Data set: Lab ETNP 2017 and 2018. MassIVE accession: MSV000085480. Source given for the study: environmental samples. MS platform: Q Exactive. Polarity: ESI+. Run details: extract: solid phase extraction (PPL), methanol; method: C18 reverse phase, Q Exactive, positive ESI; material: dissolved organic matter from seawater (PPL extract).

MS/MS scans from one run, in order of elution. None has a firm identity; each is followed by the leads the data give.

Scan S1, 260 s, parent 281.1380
strong (>30%): 161.0963 [C11H13O+] 281.1382 [C15H21O5+ (precursor)] 263.1305 203.1068 [C13H15O2+ (loss of C2H6O3)]
medium (5-30%): 133.1013 175.1117 [C12H15O+] 135.0805 [C9H11O+] 157.1012 [C12H13+] 109.0648 [C7H9O+] 119.0857 [C9H11+] 123.0805 [C8H11O+] 105.0697 [C8H9+] 217.1219 [C14H17O2+ (loss of CH2O2 + H2O)] 81.0700 [C6H9+]
-> Ion C15H21O5+, likely [M+H]+ of C15H20O5; structure open.

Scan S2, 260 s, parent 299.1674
strong (>30%): 141.0732 [C8H13S+] 299.1665 [C16H27O3S+ (precursor)] 123.1168 [C9H15+] 81.0700 [C6H9+] 93.0699 [C7H9+]
medium (5-30%): 107.0855 [C8H11+] 173.1325 [C13H17+] 135.0805 [C9H11O+] 121.1011 95.0856 [C7H11+] 131.0854 [C10H11+] 83.0493 [C5H7O+] 109.0648 [C7H9O+] 79.0544 [C6H7+]
-> Ion formula probably C16H27O3S+. This scan alone may not settle the call.

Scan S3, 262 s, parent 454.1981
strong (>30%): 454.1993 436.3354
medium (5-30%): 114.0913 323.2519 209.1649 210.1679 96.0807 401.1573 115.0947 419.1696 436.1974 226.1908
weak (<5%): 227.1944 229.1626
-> Small ions: 114.0913 C6H12NO+, 96.0807 C6H10N+.

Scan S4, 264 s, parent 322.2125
strong (>30%): 277.1545 [C15H21N2O3+ (loss of C2H7N)] 232.1329 [C14H18NO2+ (loss of C3H10N2O)] 304.1560
medium (5-30%): 84.0808 [C5H10N+] 304.1921 286.1469 124.0758 [C7H10NO+] 305.1193 305.1466 157.1019 [C12H13+] 276.1245 304.2271 304.0912
weak (<5%): 278.2482
-> Ion C17H28N3O3+, likely [M+H]+ of C17H27N3O3; structure open.

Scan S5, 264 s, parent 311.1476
strong (>30%): 311.1457 135.0804
medium (5-30%): 109.0648 161.0960 95.0490 83.0493 187.1117 125.0597 293.1394 137.0961 93.0699 127.0753 131.0854 275.1618
-> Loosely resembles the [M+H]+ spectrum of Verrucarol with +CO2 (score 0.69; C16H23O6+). Formula candidates: C15H20N4NaO2+ (score 0.08, explains 87%). Small ions: 137.0961 C9H13O+, 135.0804 C9H11O+, 131.0854 C10H11+, 127.0753 C7H11O2+, 125.0597 C7H9O2+, 109.0648 C7H9O+, 95.0490 C6H7O+, 93.0699 C7H9+, 83.0493 C5H7O+.

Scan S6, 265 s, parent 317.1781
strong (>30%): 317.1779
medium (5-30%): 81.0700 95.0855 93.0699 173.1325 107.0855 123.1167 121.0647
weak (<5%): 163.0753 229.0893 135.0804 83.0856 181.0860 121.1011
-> Formula candidates: C16H29O4S+ (score 0.50, explains 100%). Top candidate: [M+H]+ of C16H28O4S. Under C16H29O4S+: peaks explained: 229.0893 C11H17O3S+, 181.0860 C10H13O3+, 173.1325 C13H17+, 163.0753 C10H11O2+, 135.0804 C9H11O+, 123.1167 C9H15+, 121.0647 C8H9O+, 107.0855 C8H11+, 95.0855 C7H11+, 93.0699 C7H9+, 83.0856 C6H11+, 81.0700 C6H9+.

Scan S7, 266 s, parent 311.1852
strong (>30%): 135.0804 [C9H11O+] 109.0648 [C7H9O+] 187.1117 293.1400 125.0596 [C7H9O2+] 95.0491 [C6H7O+] 161.0959 [C11H13O+] 137.0959 [C9H13O+] 275.1279 293.2278 93.0699 [C7H9+] 311.1836 [C17H27O5+ (precursor)] 205.1224 [C13H17O2+]
medium (5-30%): 294.1332
-> Ion formula probably C17H27O5+.

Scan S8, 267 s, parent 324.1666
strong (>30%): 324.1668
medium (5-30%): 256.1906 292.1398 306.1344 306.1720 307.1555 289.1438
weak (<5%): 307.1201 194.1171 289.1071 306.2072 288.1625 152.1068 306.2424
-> Precursor loses CH4O to 292.1398. Small ions: 152.1068 C9H14NO+.

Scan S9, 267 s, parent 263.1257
strong (>30%): 263.1266 [C13H20NaO4+ (precursor)]
medium (5-30%): 129.0909 [C7H13O2+] 93.0699 [C7H9+] 245.1548 157.1011 [C12H13+] 145.1013 245.1194 105.0697 [C8H9+] 161.0963 [C11H13O+] 185.1332 159.1166 199.1113 133.1011 175.1121 [C12H15O+ (loss of CH5NaO3)]
-> Ion formula probably C13H20NaO4+.

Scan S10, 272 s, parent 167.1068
strong (>30%): 84.9598 107.0855 [C8H11+ (loss of C2H4O2)] 149.0961 [C10H13O+ (loss of H2O)] 167.1068 [C10H15O2+ (precursor)]
medium (5-30%): 121.1011 109.0648 [C7H9O+ (loss of C3H6O)] 102.9702 123.0804 [C8H11O+ (loss of C2H4O)] 93.0699 [C7H9+ (loss of C3H6O2)] 81.0700 [C6H9+ (loss of C4H6O2)] 120.9807 79.0544 [C6H7+ (loss of C4H8O2)] 137.0960 [C9H13O+ (loss of CH2O)] 105.0698 [C8H9+ (loss of C2H6O2)]
-> Ion formula C10H15O2+; adduct and structure open.

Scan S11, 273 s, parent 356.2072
strong (>30%): 321.1328 303.1587 [C18H23O4+ (loss of 2 H2O + NH3)] 114.0914 339.1437 321.1694 [C18H25O5+ (loss of H2O + NH3)] 338.1956 [C18H28NO5+ (loss of H2O)] 303.1224 275.1274 [C16H19O4+ (loss of C2H11NO2)] 293.1378 [C16H21O5+ (loss of C2H9NO)] 96.0808
medium (5-30%): 339.1809 [C18H27O6+ (loss of NH3)] 257.1536 [C17H21O2+ (loss of CH9NO4)] 285.1484 [C18H21O3+ (loss of H9NO3)] 257.1162 [C16H17O3+ (loss of C2H13NO3)]
-> Ion formula C18H30NO6+; adduct and structure open.

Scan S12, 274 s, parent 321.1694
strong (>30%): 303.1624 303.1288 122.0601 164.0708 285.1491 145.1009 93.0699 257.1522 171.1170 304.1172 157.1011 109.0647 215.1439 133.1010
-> Precursor loses 2 H2O to 285.1491, CH2O2 + H2O to 257.1522. Small ions: 171.1170 C13H15+, 157.1011 C12H13+, 122.0601 C7H8NO+, 109.0647 C7H9O+, 93.0699 C7H9+.

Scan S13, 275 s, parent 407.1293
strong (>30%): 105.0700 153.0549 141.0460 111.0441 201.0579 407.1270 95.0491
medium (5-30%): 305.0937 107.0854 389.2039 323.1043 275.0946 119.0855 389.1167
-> Probably not a sample metabolite as such: calcium adduct ion, CaC15H29NO7S+.

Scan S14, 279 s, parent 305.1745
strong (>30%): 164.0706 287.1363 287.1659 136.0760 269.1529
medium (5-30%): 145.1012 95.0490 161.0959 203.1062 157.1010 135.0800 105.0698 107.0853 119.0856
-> Precursor loses 2 H2O to 269.1529. Small ions: 157.1010 C12H13+, 119.0856 C9H11+, 107.0853 C8H11+, 105.0698 C8H9+, 95.0490 C6H7O+.

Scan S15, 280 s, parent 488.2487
strong (>30%): 96.0808 [C6H10N+] 488.2480 [C23H38NO10+ (precursor)] 97.0648 [C6H9O+] 470.2409 114.0914 [C6H12NO+] 95.0492 [C6H7O+]
medium (5-30%): 298.1287 [C14H20NO6+] 153.0549 [C8H9O3+] 293.1381 [C16H21O5+] 233.1173 [C14H17O3+] 123.0805 [C8H11O+] 79.0546 [C6H7+] 95.0856 [C7H11+] 165.0912 [C10H13O2+]
-> Ion C23H38NO10+, likely [M+H]+ of C23H37NO10; structure open.

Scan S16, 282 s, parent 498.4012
strong (>30%): 453.3433 [C23H49O8+ (loss of C2H7N)]
medium (5-30%): 435.3327 [C23H47O7+ (loss of C2H9NO)] 209.1647 210.1488 [C12H20NO2+] 100.1121 336.2289 226.1917
weak (<5%): 182.1543 326.2806
-> Ion formula probably C25H56NO8+. This spectrum alone may not be enough to confirm it.
Structure candidates for C25H52O8 [M+NH4]+, most likely first: CCCCCCCCCCCOCCOCCOCCOCCOCCOCCOCCO 29%; other 71%

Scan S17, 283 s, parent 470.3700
strong (>30%): 453.3434 [C24H45N4O4+ (loss of NH3)]
medium (5-30%): 435.3329 [C24H43N4O3+ (loss of H2O + NH3)] 209.1647 [C12H21N2O+] 210.1491 [C12H20NO2+] 100.1121 [C6H14N+] 336.2275
weak (<5%): 226.1918 [C12H24N3O+] 182.1542 [C11H20NO+] 326.2797 435.1652
-> [M+NH4]+ of C24H44N4O4; best candidate, uncertain: O=C1CCCCC(=O)NCCCCCCNC(=O)CCCCC(=O)NCCCCCCN1. Class: Lactams.
Structure candidates for C24H44N4O4 [M+NH4]+, most likely first: O=C1CCCCC(=O)NCCCCCCNC(=O)CCCCC(=O)NCCCCCCN1 68%; other 32%

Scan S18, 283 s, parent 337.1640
strong (>30%): 337.1647 [C18H25O6+ (precursor)] 319.1556
medium (5-30%): 301.1432 [C18H21O4+ (loss of 2 H2O)] 273.1486 [C17H21O3+ (loss of CH2O2 + H2O)] 301.1795 109.0649 [C7H9O+] 159.1167 231.1374 [C15H19O2+] 319.1969 157.1011 [C12H13+] 255.1386 [C17H19O2+ (loss of CH6O4)] 107.0854 [C8H11+] 173.0960 [C12H13O+] 291.1601 [C17H23O4+ (loss of CH2O2)]
-> Ion C18H25O6+, likely [M+H]+ of C18H24O6; structure open.

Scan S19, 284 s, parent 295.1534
strong (>30%): 295.1540 [C16H23O5+ (precursor)] 277.1449 259.1349 250.1437 231.1380 [C15H19O2+ (loss of CH2O2 + H2O)]
medium (5-30%): 278.1385 121.1010 109.0647 [C7H9O+] 173.0961 [C12H13O+] 175.1117 [C12H15O+] 217.1233 119.0855 [C9H11+] 107.0855 [C8H11+] 159.1170
-> Ion C16H23O5+, likely [M+H]+ of C16H22O5; structure open.
Structure candidates for C16H22O5 [M+H]+, most likely first: CC1=C(C=O)OC2OC3(C)CCC4C(C)CCC1C24OO3 19%; C=C1C(=O)OC2OC3(C)CCC4C(C)CCC1(C)C24OO3 17%; CC=C1C(=O)OC2OC3(C)CCC4C(C)CCC1C24OO3 4%; other 60%

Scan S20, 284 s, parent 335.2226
strong (>30%): 89.0597 133.0859
medium (5-30%): 177.1122 80.0546 102.0675 87.0442 [C4H7O2+] 155.0986 124.0808 199.1253 317.1398 221.1381
weak (<5%): 283.1749 146.0937 271.1331
-> Ion C20H31O4+, likely [M+H]+ of C20H30O4; structure open.
Structure candidates for C20H30O4 [M+H]+, most likely first: Prostaglandin J2, CCCCCC(O)C=CC1C(=O)C=CC1CC=CCCCC(=O)O 27%; other 73%

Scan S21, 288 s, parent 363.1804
strong (>30%): 363.1822 [C20H27O6+ (precursor)] 345.1713
medium (5-30%): 299.1637 [C19H23O3+ (loss of CH2O2 + H2O)] 327.1598 [C20H23O4+ (loss of 2 H2O)] 109.0648 [C7H9O+] 107.0857 [C8H11+] 317.1745 [C19H25O4+ (loss of CH2O2)] 157.1014 [C12H13+] 345.1351 95.0493 [C6H7O+] 281.1539 [C19H21O2+ (loss of CH6O4)] 161.0959 [C11H13O+] 199.1115 [C14H15O+] 239.1434 [C17H19O+]
-> Ion C20H27O6+, likely [M+H]+ of C20H26O6; structure open.

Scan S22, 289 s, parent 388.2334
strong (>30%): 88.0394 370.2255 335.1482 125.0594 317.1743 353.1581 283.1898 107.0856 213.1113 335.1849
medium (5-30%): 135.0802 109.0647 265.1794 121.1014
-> Small ions: 135.0802 C9H11O+, 125.0594 C7H9O2+, 109.0647 C7H9O+, 107.0856 C8H11+, 88.0394 C3H6NO2+.

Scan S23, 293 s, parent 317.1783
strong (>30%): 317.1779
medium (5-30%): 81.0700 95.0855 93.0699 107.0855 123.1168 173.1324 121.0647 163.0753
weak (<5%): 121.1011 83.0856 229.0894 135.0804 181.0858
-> Formula candidates: C16H29O4S+ (score 0.51, explains 100%). Top candidate: [M+H]+ of C16H28O4S. Under C16H29O4S+: fragments: 229.0894 C11H17O3S+, 181.0858 C10H13O3+, 173.1324 C13H17+, 163.0753 C10H11O2+, 135.0804 C9H11O+, 123.1168 C9H15+, 121.0647 C8H9O+, 107.0855 C8H11+, 95.0855 C7H11+, 93.0699 C7H9+, 83.0856 C6H11+, 81.0700 C6H9+.

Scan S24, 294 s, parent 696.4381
strong (>30%): 89.0597 [C4H9O2+] 133.0858
medium (5-30%): 87.0439 [C4H7O2+] 177.1122 [C8H17O4+]
weak (<5%): 328.7862 278.1212 131.0709 100.1160 291.0406
-> Likely HO-PEG15-OH, OCCOCCOCCOCCOCCOCCOCCOCCOCCOCCOCCOCCOCCOCCOCCO (C30H62O16, [M+NH4]+).
Structure candidates for C30H62O16 [M+NH4]+, most likely first: HO-PEG15-OH, OCCOCCOCCOCCOCCOCCOCCOCCOCCOCCOCCOCCOCCOCCOCCO 89%; other 11%

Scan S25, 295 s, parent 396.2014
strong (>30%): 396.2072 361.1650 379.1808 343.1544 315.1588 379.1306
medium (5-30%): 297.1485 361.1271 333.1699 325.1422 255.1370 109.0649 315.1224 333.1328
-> Precursor loses H2O + NH3 to 361.1650. Small ions: 109.0649 C7H9O+.

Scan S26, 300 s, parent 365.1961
strong (>30%): 365.1969 [C20H29O6+ (precursor)] 347.1475 347.1892 329.1749 [C20H25O4+ (loss of 2 H2O)]
medium (5-30%): 329.1379 95.0854 [C7H11+] 348.1492 109.0649 [C7H9O+] 145.1012 203.1064 [C13H15O2+] 93.0697 [C7H9+] 107.0855 [C8H11+] 173.0964 [C12H13O+] 159.1169
-> Ion C20H29O6+, likely [M+H]+ of C20H28O6; structure open.

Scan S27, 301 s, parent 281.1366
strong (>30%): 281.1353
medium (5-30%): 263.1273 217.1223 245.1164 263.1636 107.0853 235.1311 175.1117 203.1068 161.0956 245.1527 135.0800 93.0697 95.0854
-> Precursor loses 2 H2O to 245.1164, CH2O2 to 235.1311. Small ions: 107.0853 C8H11+, 95.0854 C7H11+, 93.0697 C7H9+.

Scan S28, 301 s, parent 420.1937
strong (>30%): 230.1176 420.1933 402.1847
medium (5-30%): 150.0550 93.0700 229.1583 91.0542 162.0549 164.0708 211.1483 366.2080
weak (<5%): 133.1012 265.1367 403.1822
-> Small ions: 93.0700 C7H9+, 91.0542 C7H7+.

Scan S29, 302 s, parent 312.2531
strong (>30%): 186.1489 [C10H20NO2+] 276.2318 [C18H30NO+ (loss of 2 H2O)] 294.2420 [C18H32NO2+ (loss of H2O)]
medium (5-30%): 312.2528 [C18H34NO3+ (precursor)] 277.1431 295.1538 168.1384 [C10H18NO+] 295.1172 259.1326 231.1385 277.1070 294.1710 249.1112 249.1493
-> Ion C18H34NO3+, likely [M+H]+ of C18H33NO3; structure open.
